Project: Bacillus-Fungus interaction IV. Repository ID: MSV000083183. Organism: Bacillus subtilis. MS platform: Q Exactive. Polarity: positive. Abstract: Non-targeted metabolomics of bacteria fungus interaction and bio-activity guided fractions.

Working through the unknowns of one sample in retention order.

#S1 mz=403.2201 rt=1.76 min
86.0966 100 C5H12N+
102.0552 15 C4H8NO2+
129.1025 50 C6H13N2O+
132.1021 54 C6H14NO2+
143.1182 20 C7H15N2O+
145.0608 15 C5H9N2O3+
173.0567 30 C6H9N2O4+
183.1138 22 C9H15N2O2+
189.1236 18 C8H17N2O3+
199.1812 16 C11H23N2O+
229.1190 40 C10H17N2O4+
229.1543 22 C11H21N2O3+
240.1344 40 C11H18N3O3+
272.1249 19 C11H18N3O5+
286.1404 20 C12H20N3O5+
290.1464 21
304.1516 59 C12H22N3O6+ (loss of C5H9NO)
339.2033 17 C16H27N4O4+ (loss of CH2O2 + H2O)
Call: Likely formula C17H30N4O7 ([M+H]+, ion C17H31N4O7+). Likely class: Polypeptides.

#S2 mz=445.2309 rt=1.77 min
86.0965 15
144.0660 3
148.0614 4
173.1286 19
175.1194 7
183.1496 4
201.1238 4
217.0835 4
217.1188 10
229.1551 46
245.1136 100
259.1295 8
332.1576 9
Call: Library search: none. No formula scored well. By mass alone: 173.1286 C8H17N2O2+, 86.0965 C5H12N+. Often a marker: 86.0965 (leucine or isoleucine immonium); isomers are possible.

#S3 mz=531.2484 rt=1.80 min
86.0603 6 C4H8NO+
102.0375 5 C4H8NS+
115.0868 4 C5H11N2O+
131.0639 6 C5H11N2S+
136.0762 10 C8H10NO+
149.0746 27 C5H13N2OS+
165.0544 10 C9H9O3+
182.0816 30 C9H12NO3+
212.0378 5 C9H10NO3S+
214.0537 6 C9H12NO3S+
224.0742 7 C11H14NO2S+
241.1022 6 C19H13+
253.1187 7 C12H17N2O4+
285.1267 8
312.1377 8 C14H22N3O3S+
330.1494 17 C14H24N3O4S+
401.1860 100 C17H29N4O5S+
513.2389 33 C23H37N4O7S+ (loss of H2O)
Call: Likely formula C23H38N4O8S ([M+H]+, ion C23H39N4O8S+).

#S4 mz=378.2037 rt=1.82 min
120.0811 7 C8H10N+
169.1338 18 C9H17N2O+
182.0818 4 C9H12NO3+
197.1289 15 C10H17N2O2+
217.1342 4 C13H17N2O+
231.0981 25 C9H15N2O5+
279.1345 100 C14H19N2O4+ (loss of C5H9NO)
378.2034 17 precursor
Call: [M+H]+ of C19H27N3O5; a weak lead is Val-Pro-Tyr, CC(C)C(N)C(=O)N1CCCC1C(=O)NC(Cc1ccc(O)cc1)C(=O)O or something close to it. Likely class: Carboxylic acids and derivatives.
Ranked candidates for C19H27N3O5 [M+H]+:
Val-Pro-Tyr, CC(C)C(N)C(=O)N1CCCC1C(=O)NC(Cc1ccc(O)cc1)C(=O)O: 0.67
not listed: 0.33

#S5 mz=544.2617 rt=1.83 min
86.0966 47 C5H12N+
102.0549 3
155.0822 4 C7H11N2O2+
159.0770 6 C6H11N2O3+
173.0925 9 C7H13N2O3+
187.0715 6 C7H11N2O4+
197.1292 4 C10H17N2O2+
199.0704 4
201.0871 17 C8H13N2O4+
213.0875 4
224.9132 3
231.0753 5
231.0981 92 C9H15N2O5+
245.1138 100 C10H17N2O5+
302.1735 5
314.1718 6 C14H24N3O5+
358.1983 4 C16H28N3O6+
Call: Likely formula C23H37N5O10 ([M+H]+, ion C23H38N5O10+).

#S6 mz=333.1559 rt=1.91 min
83.0607 33 C4H7N2+
84.0447 19 C4H6NO+
84.0812 12 C5H10N+
129.1023 7 C6H13N2O+
130.0654 40 C9H8N+
132.0813 15 C9H10N+
146.0602 8 C9H8NO+
159.0919 18 C10H11N2+
170.0607 9 C11H8NO+
187.0868 8 C11H11N2O+
188.0709 64 C11H10NO2+
205.0974 18 C11H13N2O2+
269.1399 11 C15H17N4O+ (loss of CH2O2 + H2O)
270.1241 40 C15H16N3O2+ (loss of CH5NO2)
280.1092 9 C16H14N3O2+ (loss of 2 H2O + NH3)
298.1192 7 C16H16N3O3+ (loss of H2O + NH3)
315.1458 100 C16H19N4O3+ (loss of H2O)
316.1299 33 C16H18N3O4+ (loss of NH3)
Call: [M+H]+ of C16H20N4O4; a weak lead is Glutaminyl-tryptophan, NC(=O)CCC(N)C(=O)NC(Cc1c[nH]c2ccccc12)C(=O)O or something close to it. Likely class: Carboxylic acids and derivatives.
Ranked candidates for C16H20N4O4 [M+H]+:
Glutaminyl-tryptophan, NC(=O)CCC(N)C(=O)NC(Cc1c[nH]c2ccccc12)C(=O)O: 0.65
NC(=O)C(N)CCC(=O)NC(Cc1c[nH]c2ccccc12)C(=O)O: 0.04
not listed: 0.31

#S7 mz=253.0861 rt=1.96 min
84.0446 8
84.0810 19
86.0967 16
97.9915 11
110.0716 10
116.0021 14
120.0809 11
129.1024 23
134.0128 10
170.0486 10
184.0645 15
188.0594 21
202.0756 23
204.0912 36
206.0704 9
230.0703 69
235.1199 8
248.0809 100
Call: Reads as calcium adduct ion (CaC10H17N2O3+).

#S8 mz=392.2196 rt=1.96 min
86.0966 72 C5H12N+
116.0707 90 C5H10NO2+
136.0758 100 C8H10NO+
149.0235 4 C8H5O3+
245.1123 4
249.1601 71 C14H21N2O2+
277.1551 20 C15H21N2O3+
279.1340 10 C14H19N2O4+
Call: Likely formula C20H29N3O5 ([M+H]+, ion C20H30N3O5+). Likely class: Carboxylic acids and derivatives.
Ranked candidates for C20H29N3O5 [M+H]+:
Leu-Tyr-Pro, CC(C)CC(N)C(=O)NC(Cc1ccc(O)cc1)C(=O)N1CCCC1C(=O)O: 0.20
Ile-Tyr-Pro, CCC(C)C(N)C(=O)NC(Cc1ccc(O)cc1)C(=O)N1CCCC1C(=O)O: 0.11
not listed: 0.69

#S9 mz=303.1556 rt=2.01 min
84.0446 74 C4H6NO+
84.0808 4
86.0966 91 C5H12N+
102.0551 100 C4H8NO2+
110.0714 4
126.0550 7 C6H8NO2+
132.1020 96 C6H14NO2+
144.0657 79 C6H10NO3+
172.0606 67 C7H10NO4+
195.0921 9
285.1231 10
Call: Likely formula C13H22N2O6 ([M+H]+, ion C13H23N2O6+).

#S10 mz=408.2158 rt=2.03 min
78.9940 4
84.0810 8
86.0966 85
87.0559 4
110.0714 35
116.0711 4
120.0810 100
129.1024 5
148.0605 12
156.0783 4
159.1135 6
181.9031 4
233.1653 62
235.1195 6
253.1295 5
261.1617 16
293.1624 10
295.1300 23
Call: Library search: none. No formula scored well. By mass alone: 159.1135 C7H15N2O2+, 120.0810 C8H10N+, 110.0714 C5H8N3+, 86.0966 C5H12N+, 84.0810 C5H10N+. Often a marker: 120.0810 (phenylalanine immonium), 110.0714 (histidine immonium), 86.0966 (leucine or isoleucine immonium); isomers are possible.

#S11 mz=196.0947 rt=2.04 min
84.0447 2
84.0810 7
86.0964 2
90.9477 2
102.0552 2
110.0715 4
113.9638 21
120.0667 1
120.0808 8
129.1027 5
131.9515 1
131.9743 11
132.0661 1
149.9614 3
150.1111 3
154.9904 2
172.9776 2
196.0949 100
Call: Likely formula C8H15NO3 ([M+Na]+, ion C8H15NNaO3+).

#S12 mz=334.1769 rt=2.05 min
84.0445 4
86.0966 4
116.0707 17 C5H10NO2+
120.0809 25 C8H10N+
130.0653 11 C9H8N+
132.0807 4 C9H10N+
141.1023 58 C7H13N2O+
166.0865 10 C9H12NO2+
169.0974 38 C8H13N2O2+
188.0707 18 C11H10NO2+
191.1182 8 C11H15N2O+
205.0975 7 C11H13N2O2+
263.1393 100 C14H19N2O3+ (loss of C3H5NO)
270.1241 9 C15H16N3O2+ (loss of C2H8O2)
316.1302 9
334.1766 20 precursor
Call: [M+H]+ of C17H23N3O4; probably Ala-Pro-Phe, CC(N)C(=O)N1CCCC1C(=O)NC(Cc1ccccc1)C(=O)O or a near isomer.
Ranked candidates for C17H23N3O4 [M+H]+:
Ala-Pro-Phe, CC(N)C(=O)N1CCCC1C(=O)NC(Cc1ccccc1)C(=O)O: 0.73
not listed: 0.27

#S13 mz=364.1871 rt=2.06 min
84.0446 4
86.0966 4
116.0709 6 C5H10NO2+
120.0810 17 C8H10N+
127.0861 6 C6H11N2O+
153.1024 8 C8H13N2O+
155.0820 7 C7H11N2O2+
166.0864 13 C9H12NO2+
171.1130 51 C8H15N2O2+
187.1443 4 C9H19N2O2+
199.1079 36 C9H15N2O3+
217.1184 5 C9H17N2O4+
221.1286 8 C12H17N2O2+
263.1393 100 C14H19N2O3+
364.1866 35 precursor
Call: [M+H]+ of C18H25N3O5; probably Thr-Pro-Phe, CC(O)C(N)C(=O)N1CCCC1C(=O)NC(Cc1ccccc1)C(=O)O or a near isomer. Likely class: Polypeptides.
Ranked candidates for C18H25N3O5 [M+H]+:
Thr-Pro-Phe, CC(O)C(N)C(=O)N1CCCC1C(=O)NC(Cc1ccccc1)C(=O)O: 0.76
not listed: 0.24

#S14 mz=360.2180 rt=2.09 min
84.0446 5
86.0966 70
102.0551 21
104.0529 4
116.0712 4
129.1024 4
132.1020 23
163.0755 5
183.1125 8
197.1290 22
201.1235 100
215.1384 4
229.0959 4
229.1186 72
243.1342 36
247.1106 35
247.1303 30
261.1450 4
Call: Best ion formula, uncertain: C21H30NO4+. The call may need more than this one scan. Much of the strong signal is not assigned to this ion.

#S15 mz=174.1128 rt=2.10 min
86.0966 100 C5H12N+ (loss of C3H4O3)
128.1071 27 C7H14NO+ (loss of CH2O2)
132.1021 31 C6H14NO2+ (loss of C2H2O)
Call: [M+H]+ of C8H15NO3; a weak lead is N-acetyl-l-leucine, CC(=O)NC(CC(C)C)C(=O)O or something close to it. Likely class: Carboxylic acids and derivatives.
Ranked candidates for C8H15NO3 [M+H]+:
N-acetyl-l-leucine, CC(=O)NC(CC(C)C)C(=O)O: 0.63
N-Acetyl-allo-isoleucine, CCC(C)C(NC(C)=O)C(=O)O: 0.06
N-acetyl-d-norleucine, CCCCC(NC(C)=O)C(=O)O: 0.06
not listed: 0.25

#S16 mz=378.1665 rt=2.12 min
88.0394 11 C3H6NO2+
120.0809 40 C8H10N+
125.0710 13 C6H9N2O+
166.0864 19 C9H12NO2+
167.0817 17 C8H11N2O2+
171.0763 4
185.0922 100 C8H13N2O3+
195.0761 3
196.0605 11 C9H10NO4+
213.0872 40 C9H13N2O4+
227.1181 4 C14H15N2O+
263.1392 56 C14H19N2O3+
301.1186 21 C16H17N2O4+ (loss of C2H7NO2)
343.1292 18 C18H19N2O5+ (loss of H2O + NH3)
360.1560 6 C18H22N3O5+ (loss of H2O)
378.1663 20 precursor
Call: [M+H]+ of C18H23N3O6; a weak lead is Asp-Pro-Phe, NC(CC(=O)O)C(=O)N1CCCC1C(=O)NC(Cc1ccccc1)C(=O)O or something close to it. Likely class: Polypeptides.
Ranked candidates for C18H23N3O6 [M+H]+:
Asp-Pro-Phe, NC(CC(=O)O)C(=O)N1CCCC1C(=O)NC(Cc1ccccc1)C(=O)O: 0.54
not listed: 0.46

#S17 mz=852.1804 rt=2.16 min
99.0557 5 C4H7N2O+
114.0373 4 C5H8NS+
136.0619 27 C5H6N5+
145.0678 3
159.0586 17 C6H11N2OS+
184.0971 6
243.1165 18
261.1273 23
345.1848 100
428.0362 14
Call: [M+H]+ of C26H44N7O17P3S; a weak lead is pentanoyl-CoA, CCCCC(=O)SCCNC(=O)CCNC(=O)C(O)C(C)(C)COP(=O)(O)OP(=O)(O)OCC1OC(n2cnc3c(N)ncnc32)C(O)C1OP(=O)(O)O or something close to it. Likely class: Fatty Acyls.
Ranked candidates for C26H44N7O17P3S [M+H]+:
isovaleryl-coenzyme A, CC(C)CC(=O)SCCNC(=O)CCNC(=O)C(O)C(C)(C)COP(=O)(O)OP(=O)(O)OCC1OC(n2cnc3c(N)ncnc32)C(O)C1OP(=O)(O)O: 0.29
pentanoyl-CoA, CCCCC(=O)SCCNC(=O)CCNC(=O)C(O)C(C)(C)COP(=O)(O)OP(=O)(O)OCC1OC(n2cnc3c(N)ncnc32)C(O)C1OP(=O)(O)O: 0.14
methylbutanoyl-CoA, CCC(C)C(=O)SCCNC(=O)CCNC(=O)C(O)C(C)(C)COP(=O)(O)OP(=O)(O)OCC1OC(n2cnc3c(N)ncnc32)C(O)C1OP(=O)(O)O: 0.11
Pivalyl-Coenzyme A, CC(C)(C)C(=O)SCCNC(=O)CCNC(=O)C(O)C(C)(C)COP(=O)(O)OP(=O)(O)OCC1OC(n2cnc3c(N)ncnc32)C(O)C1OP(=O)(O)O: 0.03
not listed: 0.43

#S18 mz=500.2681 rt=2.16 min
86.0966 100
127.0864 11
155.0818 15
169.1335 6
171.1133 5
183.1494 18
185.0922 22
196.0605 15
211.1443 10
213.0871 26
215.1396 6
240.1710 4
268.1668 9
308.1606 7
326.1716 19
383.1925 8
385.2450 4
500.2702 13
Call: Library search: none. No formula scored well. By mass alone: 171.1133 C8H15N2O2+, 169.1335 C9H17N2O+, 155.0818 C7H11N2O2+, 127.0864 C6H11N2O+, 86.0966 C5H12N+. Often a marker: 86.0966 (leucine or isoleucine immonium); isomers are possible.

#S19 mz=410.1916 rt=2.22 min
84.0815 3
85.0398 8 C3H5N2O+
86.0966 9 C5H12N+
132.1022 6 C6H14NO2+
135.0680 4
136.0759 55 C8H10NO+
146.0599 9 C9H8NO+
188.0707 7 C11H10NO2+
191.0821 5 C10H11N2O2+
206.0818 9 C11H12NO3+
221.1288 4
233.0921 10 C12H13N2O3+
251.1029 100 C12H15N2O4+
279.0983 12 C13H15N2O5+
Call: [M+H]+ of C19H27N3O7; a weak lead is Asp-Tyr-Ile, CCC(C)C(NC(=O)C(Cc1ccc(O)cc1)NC(=O)C(N)CC(=O)O)C(=O)O or something close to it. Likely class: Polypeptides.
Ranked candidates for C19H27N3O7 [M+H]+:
Asp-Tyr-Leu, CC(C)CC(NC(=O)C(Cc1ccc(O)cc1)NC(=O)C(N)CC(=O)O)C(=O)O: 0.27
Asp-Tyr-Ile, CCC(C)C(NC(=O)C(Cc1ccc(O)cc1)NC(=O)C(N)CC(=O)O)C(=O)O: 0.17
not listed: 0.56

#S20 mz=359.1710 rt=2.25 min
84.0810 7 C5H10N+
86.0966 17 C5H12N+
127.0867 100 C6H11N2O+
129.1024 10 C6H13N2O+
140.0685 4
155.0817 57 C7H11N2O2+
159.0917 11 C10H11N2+
188.0705 18 C11H10NO2+
200.1393 8 C9H18N3O2+
205.0976 7 C11H13N2O2+
302.1493 17 C16H20N3O3+ (loss of C2H3NO)
342.1486 4
359.1717 14 precursor
Call: [M+H]+ of C18H22N4O4; probably NCC(=O)N1CCCC1C(=O)NC(Cc1c[nH]c2ccccc12)C(=O)O or a near isomer. Likely class: Carboxylic acids and derivatives.
Ranked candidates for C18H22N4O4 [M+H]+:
NCC(=O)N1CCCC1C(=O)NC(Cc1c[nH]c2ccccc12)C(=O)O: 0.74
not listed: 0.26

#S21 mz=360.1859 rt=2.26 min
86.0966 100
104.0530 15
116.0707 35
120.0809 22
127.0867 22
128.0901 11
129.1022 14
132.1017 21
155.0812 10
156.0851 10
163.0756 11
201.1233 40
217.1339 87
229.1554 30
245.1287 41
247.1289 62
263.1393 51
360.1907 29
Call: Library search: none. No formula scored well. By mass alone: 132.1017 C6H14NO2+, 129.1022 C6H13N2O+, 127.0867 C6H11N2O+, 120.0809 C8H10N+, 116.0707 C5H10NO2+, 86.0966 C5H12N+. Often a marker: 120.0809 (phenylalanine immonium), 86.0966 (leucine or isoleucine immonium); isomers are possible.

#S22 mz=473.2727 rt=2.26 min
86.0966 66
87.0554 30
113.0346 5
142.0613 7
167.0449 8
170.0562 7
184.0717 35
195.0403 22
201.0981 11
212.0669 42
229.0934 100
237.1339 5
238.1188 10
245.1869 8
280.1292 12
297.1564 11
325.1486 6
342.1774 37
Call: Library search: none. No formula scored well. By mass alone: 170.0562 C6H8N3O3+, 142.0613 C5H8N3O2+, 113.0346 C4H5N2O2+, 87.0554 C3H7N2O+, 86.0966 C5H12N+.

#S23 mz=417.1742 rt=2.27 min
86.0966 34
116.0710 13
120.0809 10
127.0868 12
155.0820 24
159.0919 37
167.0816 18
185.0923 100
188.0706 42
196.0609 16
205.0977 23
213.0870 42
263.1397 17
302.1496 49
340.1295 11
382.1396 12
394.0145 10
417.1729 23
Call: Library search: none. No formula scored well. By mass alone: 167.0816 C8H11N2O2+, 159.0919 C10H11N2+, 155.0820 C7H11N2O2+, 127.0868 C6H11N2O+, 120.0809 C8H10N+, 116.0710 C5H10NO2+, 86.0966 C5H12N+. Often a marker: 159.0919 (tryptophan immonium), 86.0966 (leucine or isoleucine immonium); isomers are possible.

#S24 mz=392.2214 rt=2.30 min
84.0809 8 C5H10N+
86.0966 13 C5H12N+
104.0530 13
116.0709 17 C5H10NO2+
120.0807 13 C8H10N+
129.1024 10 C6H13N2O+
136.0759 77 C8H10NO+
149.0236 34 C8H5O3+
150.0270 12
188.0740 9
229.1544 29 C11H21N2O3+
233.0952 11
233.1288 100 C13H17N2O2+
249.1604 8 C14H21N2O2+
261.0926 9
261.1230 50 C14H17N2O3+
295.1656 29 C15H23N2O4+ (loss of C5H7NO)
392.2190 20 precursor
Call: Best ion formula, uncertain: C20H30N3O5+.

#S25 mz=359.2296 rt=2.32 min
86.0966 58 C5H12N+
87.0553 5 C3H7N2O+
116.0707 4 C5H10NO2+
129.1024 6 C6H13N2O+
132.1020 6 C6H14NO2+
141.1023 14 C7H13N2O+
155.1180 21 C8H15N2O+
166.0861 3
183.1129 19 C9H15N2O2+
200.1395 100 C9H18N3O2+
228.1347 19 C10H18N3O3+
325.1771 5
Call: [M+H]+ of C16H30N4O5; a weak lead is Asn-Leu-Ile, CCC(C)C(NC(=O)C(CC(C)C)NC(=O)C(N)CC(N)=O)C(=O)O or something close to it. Likely class: Polypeptides.
